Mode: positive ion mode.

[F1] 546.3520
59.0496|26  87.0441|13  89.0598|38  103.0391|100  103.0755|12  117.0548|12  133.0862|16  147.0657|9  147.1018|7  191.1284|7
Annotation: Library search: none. No formula scored well. Low-mass fragments fit 147.1018 C7H15O3+, 147.0657 C6H11O4+, 133.0862 C6H13O3+, 117.0548 C5H9O3+, 103.0755 C5H11O2+, 103.0391 C4H7O3+, 89.0598 C4H9O2+, 87.0441 C4H7O2+, 59.0496 C3H7O+. Possible markers: 133.0862 (polyethylene glycol unit), 89.0598 (polyethylene glycol unit). RT 195 s.

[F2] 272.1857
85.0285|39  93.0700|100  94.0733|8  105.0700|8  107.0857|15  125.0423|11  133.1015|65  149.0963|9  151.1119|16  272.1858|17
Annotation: The ion is C14H26NO4+. Class: Fatty Acyls. A better scan would help confirm this. RT 165 s.
Fragment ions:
85.0285 C4H5O2+
93.0700 C7H9+
105.0700 C8H9+
107.0857 C8H11+
133.1015 C10H13+
149.0963 C10H13O+
151.1119 C10H15O+
272.1858 precursor

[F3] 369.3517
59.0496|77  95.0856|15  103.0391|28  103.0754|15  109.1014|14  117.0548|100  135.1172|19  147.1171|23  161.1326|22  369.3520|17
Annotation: Best ion formula, uncertain: C27H45+. The call may need more than this one scan. Some main peaks are unassigned, so the spectrum may be mixed. RT 179 s.

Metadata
Organism or sample type: Homo sapiens
Instrument: Q Exactive
Study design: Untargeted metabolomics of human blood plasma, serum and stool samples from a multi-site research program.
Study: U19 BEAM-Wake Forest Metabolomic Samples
Keywords: Serum, Plasma, Fecal
